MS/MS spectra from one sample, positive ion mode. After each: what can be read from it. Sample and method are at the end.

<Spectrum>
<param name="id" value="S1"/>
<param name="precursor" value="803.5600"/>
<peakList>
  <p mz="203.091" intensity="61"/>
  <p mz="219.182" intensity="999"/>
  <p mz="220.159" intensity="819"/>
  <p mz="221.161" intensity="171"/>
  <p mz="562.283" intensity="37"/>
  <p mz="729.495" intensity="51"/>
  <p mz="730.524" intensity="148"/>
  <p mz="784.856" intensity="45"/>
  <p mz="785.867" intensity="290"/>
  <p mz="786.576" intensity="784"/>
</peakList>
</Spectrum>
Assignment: Tentative composition C48H73N4O6+. What was isolated is the M+2 isotope of that ion. RT 14.1 min.

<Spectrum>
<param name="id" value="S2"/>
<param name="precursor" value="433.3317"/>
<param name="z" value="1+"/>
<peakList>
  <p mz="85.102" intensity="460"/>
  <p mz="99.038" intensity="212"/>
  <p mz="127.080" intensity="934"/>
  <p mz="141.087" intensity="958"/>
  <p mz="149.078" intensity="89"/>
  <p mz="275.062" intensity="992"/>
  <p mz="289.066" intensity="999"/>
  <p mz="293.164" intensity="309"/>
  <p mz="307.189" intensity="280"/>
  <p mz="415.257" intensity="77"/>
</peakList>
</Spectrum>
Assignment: Tentative composition C27H45O4+. A better scan would help confirm this. Some main peaks are unassigned, so the spectrum may be mixed. RT 14.2 min.

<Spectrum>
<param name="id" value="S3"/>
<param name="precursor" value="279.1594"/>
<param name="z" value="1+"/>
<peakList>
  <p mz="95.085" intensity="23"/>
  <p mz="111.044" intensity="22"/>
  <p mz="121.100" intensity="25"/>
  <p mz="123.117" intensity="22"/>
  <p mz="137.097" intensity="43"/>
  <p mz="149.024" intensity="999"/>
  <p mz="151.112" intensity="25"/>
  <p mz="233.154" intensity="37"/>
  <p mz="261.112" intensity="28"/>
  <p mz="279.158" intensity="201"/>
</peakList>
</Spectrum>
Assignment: Tentatively Dibutyl phthalate, CCCCOC(=O)c1ccccc1C(=O)OCCCC or a related isomer (C16H22O4, [M+H]+). (p = 0.51). RT 14.2 min.
Annotated peaks: 137.097 C9H13O+ (loss of C7H10O3) | 149.024 C8H5O3+ (loss of C8H18O) | 279.158 precursor
Candidates for C16H22O4 [M+H]+, with the chance of each: Dibutyl phthalate, CCCCOC(=O)c1ccccc1C(=O)OCCCC, p=51% | Diisobutyl phthalate, CC(C)COC(=O)c1ccccc1C(=O)OCC(C)C, p=7% | MEHP, CCCCC(CC)COC(=O)c1ccccc1C(=O)O, p=5% | not listed, p=37%

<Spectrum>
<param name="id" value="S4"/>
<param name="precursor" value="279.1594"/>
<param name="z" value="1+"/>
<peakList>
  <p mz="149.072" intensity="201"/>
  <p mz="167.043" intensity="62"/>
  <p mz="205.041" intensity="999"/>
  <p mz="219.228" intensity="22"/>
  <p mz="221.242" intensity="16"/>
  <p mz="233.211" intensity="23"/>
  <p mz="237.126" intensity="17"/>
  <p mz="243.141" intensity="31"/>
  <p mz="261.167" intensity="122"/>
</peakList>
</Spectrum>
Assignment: Composition C16H23O4+; not identified further. A better scan would help confirm this. Some main peaks are unassigned, so the spectrum may be mixed. RT 14.2 min.

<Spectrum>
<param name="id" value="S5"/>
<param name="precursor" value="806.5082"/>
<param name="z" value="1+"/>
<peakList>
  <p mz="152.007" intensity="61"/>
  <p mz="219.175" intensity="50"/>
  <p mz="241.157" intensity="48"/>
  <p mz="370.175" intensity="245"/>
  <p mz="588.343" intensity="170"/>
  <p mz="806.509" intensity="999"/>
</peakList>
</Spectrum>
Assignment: Tentatively CC(C)Cc1cc(Cn2c(=O)n(Cc3cc(CC(C)C)c(O)c(C(C)(C)C)c3)c(=O)n(Cc3cc(CC(C)C)c(O)c(C(C)(C)C)c3)c2=O)cc(C(C)(C)C)c1O or a related isomer (C48H69N3O6, [M+Na]+). (p = 0.51). RT 14.2 min.
Annotated peaks: 152.007 C3H3N3NaO3+ | 219.175 C15H23O+ | 241.157 C15H22NaO+ | 370.175 C18H25N3NaO4+ | 806.509 precursor
Candidates for C48H69N3O6 [M+Na]+, with the chance of each: Irganox 3114, CC(C)(C)c1cc(Cn2c(=O)n(Cc3cc(C(C)(C)C)c(O)c(C(C)(C)C)c3)c(=O)n(Cc3cc(C(C)(C)C)c(O)c(C(C)(C)C)c3)c2=O)cc(C(C)(C)C)c1O, p=30% | CC(C)Cc1cc(Cn2c(=O)n(Cc3cc(CC(C)C)c(O)c(C(C)(C)C)c3)c(=O)n(Cc3cc(CC(C)C)c(O)c(C(C)(C)C)c3)c2=O)cc(C(C)(C)C)c1O, p=3% | not listed, p=67%

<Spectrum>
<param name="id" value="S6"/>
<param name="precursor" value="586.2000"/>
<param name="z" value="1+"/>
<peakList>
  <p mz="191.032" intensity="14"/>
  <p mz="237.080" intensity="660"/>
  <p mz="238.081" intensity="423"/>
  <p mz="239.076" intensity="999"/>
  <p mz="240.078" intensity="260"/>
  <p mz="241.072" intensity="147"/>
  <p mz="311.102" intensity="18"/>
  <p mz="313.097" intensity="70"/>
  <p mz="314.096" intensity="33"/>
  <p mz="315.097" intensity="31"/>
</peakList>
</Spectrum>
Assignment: Formula candidates: C32H32N3O6S+ (score 0.08, explains 83%). RT 14.3 min.

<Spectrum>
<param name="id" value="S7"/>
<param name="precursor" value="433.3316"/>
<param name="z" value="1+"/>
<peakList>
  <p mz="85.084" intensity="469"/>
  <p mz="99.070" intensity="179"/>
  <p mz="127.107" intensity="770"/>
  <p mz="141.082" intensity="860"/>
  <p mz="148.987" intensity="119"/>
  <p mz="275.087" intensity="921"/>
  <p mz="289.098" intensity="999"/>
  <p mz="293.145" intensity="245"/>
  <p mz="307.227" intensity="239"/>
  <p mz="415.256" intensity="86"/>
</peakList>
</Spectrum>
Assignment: Tentative composition C27H45O4+. A better scan would help confirm this. Some main peaks are unassigned, so the spectrum may be mixed. RT 14.4 min.

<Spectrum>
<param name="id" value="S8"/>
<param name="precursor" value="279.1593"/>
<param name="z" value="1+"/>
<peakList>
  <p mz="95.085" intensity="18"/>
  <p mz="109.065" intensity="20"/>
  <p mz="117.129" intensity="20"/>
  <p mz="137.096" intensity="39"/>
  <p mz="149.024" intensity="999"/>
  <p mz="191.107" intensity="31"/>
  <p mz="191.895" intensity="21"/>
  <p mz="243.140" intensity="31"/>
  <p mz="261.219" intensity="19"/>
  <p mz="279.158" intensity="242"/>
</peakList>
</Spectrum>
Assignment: Tentatively Dibutyl phthalate, CCCCOC(=O)c1ccccc1C(=O)OCCCC or a related isomer (C16H22O4, [M+H]+). (p = 0.51). RT 14.4 min.
Annotated peaks: 149.024 C8H5O3+ (loss of C8H18O) | 279.158 precursor
Candidates for C16H22O4 [M+H]+, with the chance of each: Dibutyl phthalate, CCCCOC(=O)c1ccccc1C(=O)OCCCC, p=51% | Diisobutyl phthalate, CC(C)COC(=O)c1ccccc1C(=O)OCC(C)C, p=7% | MEHP, CCCCC(CC)COC(=O)c1ccccc1C(=O)O, p=5% | not listed, p=37%

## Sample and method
Source: Homo sapiens
Acquired on: LTQ Velos ETD
This injection: method: lipidomics LC-MS/MS positive mode; clinical group: reference population (no known metabolic disease); material: cerebrospinal fluid
Dataset: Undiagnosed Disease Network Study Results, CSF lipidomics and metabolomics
